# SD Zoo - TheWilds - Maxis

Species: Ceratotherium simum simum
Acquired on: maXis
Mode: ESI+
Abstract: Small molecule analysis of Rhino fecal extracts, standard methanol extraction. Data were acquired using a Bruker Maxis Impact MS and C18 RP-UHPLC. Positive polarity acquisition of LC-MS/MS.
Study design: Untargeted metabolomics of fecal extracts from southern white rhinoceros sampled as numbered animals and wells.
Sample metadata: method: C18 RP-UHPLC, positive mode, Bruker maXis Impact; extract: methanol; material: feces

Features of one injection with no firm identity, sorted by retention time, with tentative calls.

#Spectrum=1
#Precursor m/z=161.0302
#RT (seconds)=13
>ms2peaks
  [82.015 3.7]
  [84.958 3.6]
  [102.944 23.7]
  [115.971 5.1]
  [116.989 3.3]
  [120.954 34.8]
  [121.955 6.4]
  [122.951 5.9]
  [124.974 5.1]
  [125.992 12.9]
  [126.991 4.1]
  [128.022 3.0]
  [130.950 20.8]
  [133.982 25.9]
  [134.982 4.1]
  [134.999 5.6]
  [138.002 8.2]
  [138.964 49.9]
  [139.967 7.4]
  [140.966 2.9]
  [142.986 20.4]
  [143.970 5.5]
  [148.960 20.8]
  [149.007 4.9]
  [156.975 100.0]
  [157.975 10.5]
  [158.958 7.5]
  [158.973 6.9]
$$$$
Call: Likely inorganic or metal-containing ion. (p = 0.80)

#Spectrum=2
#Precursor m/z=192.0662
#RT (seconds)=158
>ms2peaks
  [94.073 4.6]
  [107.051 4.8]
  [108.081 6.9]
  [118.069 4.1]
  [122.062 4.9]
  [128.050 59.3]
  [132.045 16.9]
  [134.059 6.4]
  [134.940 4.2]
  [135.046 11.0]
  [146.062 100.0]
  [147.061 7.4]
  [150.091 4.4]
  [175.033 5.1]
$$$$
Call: Likely (2-oxo-2,3-dihydro-1H-indol-3-yl)acetic acid, O=C(O)CC1C(O)=Nc2ccccc21 (C10H9NO3, [M+H]+). Class: Indoles and derivatives. (p = 0.86).
Peaks:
- m/z 146.062 C9H8NO+
- m/z 135.046 C8H7O2+
- m/z 134.059 C8H8NO+ (piece *C1C(O)=Nc2ccccc21)
- m/z 132.045 C8H6NO+ (piece *C1C(O)=Nc2ccccc21)
- m/z 128.050 C9H6N+
- m/z 122.062 C7H8NO+
- m/z 108.081 C7H10N+
- m/z 107.051 C7H7O+
Structure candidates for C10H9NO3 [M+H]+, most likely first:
- 0.86 (2-oxo-2,3-dihydro-1H-indol-3-yl)acetic acid, O=C(O)CC1C(O)=Nc2ccccc21
- 0.14 none of these

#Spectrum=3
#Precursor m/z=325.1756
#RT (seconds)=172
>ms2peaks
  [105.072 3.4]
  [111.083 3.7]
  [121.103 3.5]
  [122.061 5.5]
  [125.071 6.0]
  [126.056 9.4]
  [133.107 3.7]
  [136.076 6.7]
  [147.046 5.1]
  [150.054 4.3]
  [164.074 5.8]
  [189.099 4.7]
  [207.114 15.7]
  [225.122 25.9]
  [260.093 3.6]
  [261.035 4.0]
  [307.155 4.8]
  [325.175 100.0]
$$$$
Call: Ion formula probably C16H25N2O5+. A better scan would help confirm this. (p = 0.74).
Peaks:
- m/z 325.175 precursor
- m/z 207.114 C11H15N2O2+
- m/z 147.046 C9H7O2+
- m/z 136.076 C8H10NO+
- m/z 126.056 C6H8NO2+
- m/z 125.071 C6H9N2O+
- m/z 122.061 C7H8NO+
- m/z 121.103 C9H13+
- m/z 105.072 C8H9+

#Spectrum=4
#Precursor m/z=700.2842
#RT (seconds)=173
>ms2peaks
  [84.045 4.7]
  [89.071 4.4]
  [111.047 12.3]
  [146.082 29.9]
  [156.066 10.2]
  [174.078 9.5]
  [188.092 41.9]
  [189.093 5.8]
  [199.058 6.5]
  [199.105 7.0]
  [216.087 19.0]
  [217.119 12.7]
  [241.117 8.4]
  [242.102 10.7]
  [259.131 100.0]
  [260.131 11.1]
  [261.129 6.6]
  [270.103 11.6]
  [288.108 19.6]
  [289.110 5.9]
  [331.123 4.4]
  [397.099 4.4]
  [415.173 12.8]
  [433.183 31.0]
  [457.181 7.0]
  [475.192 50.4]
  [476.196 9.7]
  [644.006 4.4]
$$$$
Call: Formula candidates: C36H41F3N3O8+, score 0.84. Top candidate: [M+H]+ of C36H40F3N3O8. If C36H41F3N3O8+: main product ions: 174.078 C7H12NO4+, 146.082 C6H12NO3+, 111.047 C3H8FO3+, 89.071 C3H9N2O+, 84.045 C4H6NO+.

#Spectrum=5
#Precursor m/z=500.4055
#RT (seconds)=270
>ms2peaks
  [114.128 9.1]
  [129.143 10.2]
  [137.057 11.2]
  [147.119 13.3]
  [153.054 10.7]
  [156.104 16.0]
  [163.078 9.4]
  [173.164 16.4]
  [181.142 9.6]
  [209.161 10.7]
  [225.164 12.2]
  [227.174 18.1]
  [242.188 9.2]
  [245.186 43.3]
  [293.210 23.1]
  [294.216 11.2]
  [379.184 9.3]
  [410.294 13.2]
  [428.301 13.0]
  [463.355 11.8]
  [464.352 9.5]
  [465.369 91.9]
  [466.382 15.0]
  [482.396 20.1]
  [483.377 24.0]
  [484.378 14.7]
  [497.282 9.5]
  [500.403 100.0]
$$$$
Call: Precursor loses H2O to 482.396, H2O + NH3 to 465.369. Formula candidates: C27H54N3O5+, score 0.78. Top candidate: [M+H]+ of C27H53N3O5. If C27H54N3O5+: assigned ions: 484.378 C26H50N3O5+, 482.396 C27H52N3O4+, 465.369 C27H49N2O4+, 293.210 C13H29N2O5+, 245.186 C12H25N2O3+, 242.188 C12H24N3O2+, 227.174 C12H23N2O2+, 225.164 C17H21+, 173.164 C9H21N2O+, 163.078 C10H11O2+, 153.054 C8H9O3+, 137.057 C3H9N2O4+, 114.128 C7H16N+.

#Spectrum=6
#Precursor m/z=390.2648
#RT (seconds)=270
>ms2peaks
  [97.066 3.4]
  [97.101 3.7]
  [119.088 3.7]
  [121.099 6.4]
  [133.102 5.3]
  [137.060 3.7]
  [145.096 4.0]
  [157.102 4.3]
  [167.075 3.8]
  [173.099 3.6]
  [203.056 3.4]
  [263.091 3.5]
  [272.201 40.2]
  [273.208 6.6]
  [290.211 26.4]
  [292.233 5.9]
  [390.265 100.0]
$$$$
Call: Ion C23H36NO4+, likely [M+H]+ of C23H35NO4; structure open. (p = 0.74).
Peaks:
- m/z 390.265 precursor
- m/z 290.211 C18H28NO2+
- m/z 273.208 C15H29O4+
- m/z 272.201 C18H26NO+
- m/z 173.099 C12H13O+
- m/z 157.102 C12H13+
- m/z 137.060 C8H9O2+
- m/z 133.102 C10H13+
- m/z 97.101 C7H13+
- m/z 97.066 C6H9O+

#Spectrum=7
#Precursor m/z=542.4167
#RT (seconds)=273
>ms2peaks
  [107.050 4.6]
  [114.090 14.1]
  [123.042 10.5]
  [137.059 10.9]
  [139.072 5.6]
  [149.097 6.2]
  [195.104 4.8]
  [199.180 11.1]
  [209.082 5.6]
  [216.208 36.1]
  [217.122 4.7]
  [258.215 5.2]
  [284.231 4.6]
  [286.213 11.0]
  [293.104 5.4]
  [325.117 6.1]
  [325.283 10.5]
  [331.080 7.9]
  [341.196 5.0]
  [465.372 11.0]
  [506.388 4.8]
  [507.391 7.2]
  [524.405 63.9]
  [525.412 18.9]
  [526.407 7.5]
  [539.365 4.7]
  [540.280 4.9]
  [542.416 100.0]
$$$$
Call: Precursor loses H2O to 524.405.

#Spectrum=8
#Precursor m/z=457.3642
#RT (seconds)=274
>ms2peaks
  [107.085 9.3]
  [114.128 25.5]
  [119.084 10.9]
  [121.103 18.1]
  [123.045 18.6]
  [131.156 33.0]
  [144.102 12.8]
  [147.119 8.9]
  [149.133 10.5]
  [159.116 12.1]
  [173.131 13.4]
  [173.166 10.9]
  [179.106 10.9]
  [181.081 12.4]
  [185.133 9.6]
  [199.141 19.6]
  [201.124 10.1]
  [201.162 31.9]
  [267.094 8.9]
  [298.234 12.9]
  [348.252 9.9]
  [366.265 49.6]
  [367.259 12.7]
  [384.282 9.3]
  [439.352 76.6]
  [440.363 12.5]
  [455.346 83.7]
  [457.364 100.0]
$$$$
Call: Small ions: 149.133 C11H17+, 131.156 C7H19N2+, 121.103 C9H13+, 114.128 C7H16N+.

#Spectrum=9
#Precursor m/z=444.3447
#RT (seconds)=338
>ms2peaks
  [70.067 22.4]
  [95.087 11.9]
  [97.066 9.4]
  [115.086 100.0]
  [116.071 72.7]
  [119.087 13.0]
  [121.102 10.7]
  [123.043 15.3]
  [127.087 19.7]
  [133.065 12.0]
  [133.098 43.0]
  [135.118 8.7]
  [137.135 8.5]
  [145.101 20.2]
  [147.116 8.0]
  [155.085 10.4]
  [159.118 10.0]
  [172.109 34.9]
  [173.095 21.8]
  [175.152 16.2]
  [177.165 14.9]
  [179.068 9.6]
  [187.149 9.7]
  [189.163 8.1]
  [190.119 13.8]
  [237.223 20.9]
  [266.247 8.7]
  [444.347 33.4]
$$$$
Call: Ion formula probably C28H46NO3+. The call may need more than this one scan. (p = 0.59).
Peaks:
- m/z 444.347 precursor
- m/z 266.247 C17H32NO+
- m/z 237.223 C16H29O+
- m/z 189.163 C14H21+
- m/z 187.149 C14H19+
- m/z 177.165 C13H21+
- m/z 173.095 C12H13O+
- m/z 159.118 C12H15+
- m/z 155.085 C12H11+
- m/z 147.116 C11H15+
- m/z 145.101 C11H13+
- m/z 135.118 C10H15+
- m/z 133.065 C9H9O+
- m/z 121.102 C9H13+
- m/z 119.087 C9H11+
- m/z 116.071 C5H10NO2+
- m/z 97.066 C6H9O+
- m/z 95.087 C7H11+
- m/z 70.067 C4H8N+

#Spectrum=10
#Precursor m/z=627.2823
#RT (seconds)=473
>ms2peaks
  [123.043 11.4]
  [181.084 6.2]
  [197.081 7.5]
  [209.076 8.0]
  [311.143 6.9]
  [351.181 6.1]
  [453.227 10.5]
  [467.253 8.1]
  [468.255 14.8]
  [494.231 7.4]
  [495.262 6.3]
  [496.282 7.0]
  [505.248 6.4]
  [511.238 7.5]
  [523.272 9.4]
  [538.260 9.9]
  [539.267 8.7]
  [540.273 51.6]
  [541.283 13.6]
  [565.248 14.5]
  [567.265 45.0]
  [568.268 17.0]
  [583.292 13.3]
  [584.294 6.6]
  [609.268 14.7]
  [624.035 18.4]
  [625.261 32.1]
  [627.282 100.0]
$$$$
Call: Ion formula probably C35H39N4O7+. A better scan would help confirm this. (p = 0.72).
Peaks:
- m/z 627.282 precursor
- m/z 609.268 C35H37N4O6+
- m/z 583.292 C34H39N4O5+
- m/z 567.265 C33H35N4O5+
- m/z 565.248 C33H33N4O5+
- m/z 541.283 C32H37N4O4+
- m/z 539.267 C32H35N4O4+
- m/z 511.238 C30H31N4O4+
- m/z 209.076 C6H13N2O6+
- m/z 197.081 C10H13O4+
- m/z 181.084 C5H13N2O5+
Structure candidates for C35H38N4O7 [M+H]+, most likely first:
- 0.25 CCC1c2cc3[nH]c4c(c3C)C(=O)C(O)(C(=O)OC)c4c3nc(cc4[nH]c(cc(n2)C1C)c(C(C)=O)c4C)C(C)C3CCC(=O)O
- 0.75 none of these

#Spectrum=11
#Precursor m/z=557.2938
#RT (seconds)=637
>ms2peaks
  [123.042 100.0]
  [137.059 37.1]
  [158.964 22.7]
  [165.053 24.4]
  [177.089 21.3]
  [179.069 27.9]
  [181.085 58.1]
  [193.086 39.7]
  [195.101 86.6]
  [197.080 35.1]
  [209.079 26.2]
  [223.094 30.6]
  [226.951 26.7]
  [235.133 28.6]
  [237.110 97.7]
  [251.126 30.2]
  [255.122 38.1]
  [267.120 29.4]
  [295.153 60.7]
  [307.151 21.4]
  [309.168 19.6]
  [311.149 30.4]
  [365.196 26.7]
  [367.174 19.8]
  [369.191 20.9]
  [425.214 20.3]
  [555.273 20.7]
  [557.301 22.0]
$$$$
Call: Formula candidates: C26H46NaO11+, score 0.11.

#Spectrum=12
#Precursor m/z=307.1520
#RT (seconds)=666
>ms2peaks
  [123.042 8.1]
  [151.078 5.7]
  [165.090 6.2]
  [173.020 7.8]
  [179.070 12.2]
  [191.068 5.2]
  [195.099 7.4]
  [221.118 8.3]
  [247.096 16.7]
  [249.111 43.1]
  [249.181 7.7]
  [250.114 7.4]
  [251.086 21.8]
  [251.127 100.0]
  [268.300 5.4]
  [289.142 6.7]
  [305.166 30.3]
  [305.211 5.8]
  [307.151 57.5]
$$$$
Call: Ion formula probably C15H24NaO5+. (p = 0.76).
Peaks:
- m/z 307.151 precursor
- m/z 289.142 C15H22NaO4+
- m/z 251.127 C12H20NaO4+
- m/z 249.111 C12H18NaO4+
- m/z 247.096 C12H16NaO4+
- m/z 221.118 C13H17O3+
- m/z 195.099 C9H16NaO3+
- m/z 191.068 C9H12NaO3+
- m/z 165.090 C8H14NaO2+
